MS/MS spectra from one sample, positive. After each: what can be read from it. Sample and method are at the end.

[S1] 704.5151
57.070,15 (C4H9+)
64.901,5
71.086,27 (C5H11+)
85.101,31 (C6H13+)
87.044,11 (C4H7O2+)
89.060,100 (C4H9O2+)
97.921,6
133.086,50 (C6H13O3+)
522.378,8
Assignment: Tentatively CCCCCCCCCCOCCOCCOCCOCCOCCOCCOCCOCCOCCOCCOCCOCCO or a related isomer (C34H70O13, [M+NH4]+). Class: Organooxygen compounds. Observed at 364 s.
Candidates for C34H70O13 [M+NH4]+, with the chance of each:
CCCCCCCCCCOCCOCCOCCOCCOCCOCCOCCOCCOCCOCCOCCOCCO 0.56
something else 0.44

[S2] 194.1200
58.066,19 (C3H8N+)
71.952,2
89.060,2
111.968,5
112.967,2
135.044,63 (C8H7O2+ loss of C3H9N)
148.977,4
152.082,2
194.117,100 (precursor)
Assignment: C11H16NO2+; most likely C11H15NO2 as [M+H]+. No structure assigned. Observed at 435 s.
Candidates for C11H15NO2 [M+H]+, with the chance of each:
Butyl 4-aminobenzoate, CCCCOC(=O)c1ccc(N)cc1 0.35
pentyl pyridine-4-carboxylate, CCCCCOC(=O)c1ccncc1 0.04
something else 0.61

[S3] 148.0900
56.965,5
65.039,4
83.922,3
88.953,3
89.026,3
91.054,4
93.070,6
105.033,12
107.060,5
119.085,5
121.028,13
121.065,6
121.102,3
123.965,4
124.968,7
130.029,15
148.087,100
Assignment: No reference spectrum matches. Formula: undetermined. Low-mass fragments fit 121.065 C8H9O+, 119.085 C9H11+, 93.070 C7H9+, 91.054 C7H7+. Possible markers: 91.054 (benzyl or tropylium). Observed at 370 s.

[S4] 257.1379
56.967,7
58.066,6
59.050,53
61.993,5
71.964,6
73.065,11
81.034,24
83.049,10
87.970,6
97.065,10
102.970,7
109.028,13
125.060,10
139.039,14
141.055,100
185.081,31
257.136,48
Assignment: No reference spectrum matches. Tentative formulas, best first: C13H21O5+ (score 0.85, explains 76%). Top candidate: [M+H]+ of C13H20O5. Under C13H21O5+: main product ions: 185.081 C9H13O4+, 141.055 C7H9O3+, 139.039 C7H7O3+, 125.060 C7H9O2+, 109.028 C6H5O2+, 97.065 C6H9O+, 83.049 C5H7O+, 81.034 C5H5O+, 73.065 C4H9O+, 59.050 C3H7O+. Observed at 380 s.

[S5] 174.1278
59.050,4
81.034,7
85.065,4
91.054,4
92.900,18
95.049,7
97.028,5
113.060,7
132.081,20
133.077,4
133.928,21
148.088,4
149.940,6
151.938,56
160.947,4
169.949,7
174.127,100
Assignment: Best ion formula, uncertain: C12H16N+. Observed at 413 s.

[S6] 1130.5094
81.034,4 (C5H5O+)
85.029,5 (C4H5O2+)
95.049,7 (C6H7O+)
97.029,4 (C5H5O2+)
99.044,21 (C5H7O2+)
109.029,14 (C6H5O2+)
111.044,12 (C6H7O2+)
113.060,4
127.039,5 (C6H7O3+)
127.075,4
141.055,25 (C7H9O3+)
146.107,4
155.070,100 (C8H11O3+)
159.066,4 (C7H11O4+)
173.081,8 (C8H13O4+)
197.949,4
228.769,4
286.827,3
313.673,3
406.921,4
470.190,4
1014.782,5
Assignment: C46H84NO30+; most likely C23H40O15 as [2M+NH4]+. No structure assigned. This ion alone may not settle the call. Observed at 327 s.

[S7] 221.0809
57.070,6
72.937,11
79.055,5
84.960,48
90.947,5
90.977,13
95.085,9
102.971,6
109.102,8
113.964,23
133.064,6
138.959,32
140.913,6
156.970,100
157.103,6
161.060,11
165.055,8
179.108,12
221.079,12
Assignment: Composition C12H13O4+; not identified further. This scan alone may not settle the call. Some main peaks are unassigned, so the spectrum may be mixed. Observed at 382 s.

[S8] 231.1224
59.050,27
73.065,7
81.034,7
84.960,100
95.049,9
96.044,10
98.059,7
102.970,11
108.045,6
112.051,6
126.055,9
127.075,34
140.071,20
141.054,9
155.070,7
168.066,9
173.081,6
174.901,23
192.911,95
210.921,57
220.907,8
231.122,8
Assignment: Best ion formula, uncertain: C11H19O5+. This ion alone may not settle the call. Some main peaks are unassigned, so the spectrum may be mixed. Observed at 346 s.

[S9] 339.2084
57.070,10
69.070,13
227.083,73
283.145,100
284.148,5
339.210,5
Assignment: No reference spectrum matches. Tentative formulas, best first: C19H32O3P+ (score 0.19, explains 78%); C20H32ClO2+ (score 0.11, explains 78%). Precursor loses C4H8 to 283.145. Low-mass fragments fit 69.070 C5H9+, 57.070 C4H9+. Observed at 405 s.

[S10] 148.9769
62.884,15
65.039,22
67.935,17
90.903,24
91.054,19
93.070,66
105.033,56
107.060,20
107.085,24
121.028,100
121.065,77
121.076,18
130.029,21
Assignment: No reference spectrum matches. Formula: undetermined. Observed at 360 s.

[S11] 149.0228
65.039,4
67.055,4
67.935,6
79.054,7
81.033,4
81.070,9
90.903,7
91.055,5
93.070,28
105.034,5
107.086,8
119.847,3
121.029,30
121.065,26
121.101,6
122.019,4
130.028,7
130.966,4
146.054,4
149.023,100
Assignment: Best ion formula, uncertain: C8H5O3+. This scan alone may not settle the call. Observed at 342 s.

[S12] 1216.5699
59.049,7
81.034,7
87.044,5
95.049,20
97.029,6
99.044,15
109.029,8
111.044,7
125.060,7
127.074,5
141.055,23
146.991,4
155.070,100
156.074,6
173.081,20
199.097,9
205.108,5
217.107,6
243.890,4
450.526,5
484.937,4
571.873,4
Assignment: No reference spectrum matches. Formula: undetermined. Low-mass fragments fit 173.081 C8H13O4+, 155.070 C8H11O3+, 141.055 C7H9O3+, 125.060 C7H9O2+, 111.044 C6H7O2+, 109.029 C6H5O2+, 99.044 C5H7O2+, 97.029 C5H5O2+, 95.049 C6H7O+, 87.044 C4H7O2+, 81.034 C5H5O+, 59.049 C3H7O+. Observed at 326 s.

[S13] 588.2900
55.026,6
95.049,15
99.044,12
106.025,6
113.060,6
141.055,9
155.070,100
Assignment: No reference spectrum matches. Formula: undetermined. Low-mass fragments fit 155.070 C8H11O3+, 141.055 C7H9O3+, 113.060 C6H9O2+, 99.044 C5H7O2+, 95.049 C6H7O+. Observed at 366 s.

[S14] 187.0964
53.039,6 (C4H5+)
81.034,7 (C5H5O+)
83.049,8 (C5H7O+)
83.086,11 (C6H11+)
88.022,100
95.049,49 (C6H7O+ loss of C3H8O3)
101.059,11 (C5H9O2+ loss of C4H6O2)
111.044,73 (C6H7O2+ loss of C3H8O2)
112.052,32
125.060,8 (C7H9O2+ loss of C2H6O2)
127.075,70 (C7H11O2+ loss of C2H4O2)
155.071,15 (C8H11O3+ loss of CH4O)
187.097,37 (precursor)
Assignment: Composition C9H15O4+; not identified further. Observed at 382 s.

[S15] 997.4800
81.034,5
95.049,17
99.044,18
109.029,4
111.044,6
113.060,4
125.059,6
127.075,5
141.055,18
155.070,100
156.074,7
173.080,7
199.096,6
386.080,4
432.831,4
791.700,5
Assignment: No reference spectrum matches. Formula: undetermined. Low-mass fragments fit 155.070 C8H11O3+, 141.055 C7H9O3+, 127.075 C7H11O2+, 111.044 C6H7O2+, 99.044 C5H7O2+, 95.049 C6H7O+. Observed at 329 s.

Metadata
Organism or sample type: Homo sapiens
MS platform: Q Exactive
Sample: time: 19:00 h; extract: 80% methanol; material: saliva
Title: SEED - Saliva Dataset
Tags: saliva, human, SEED
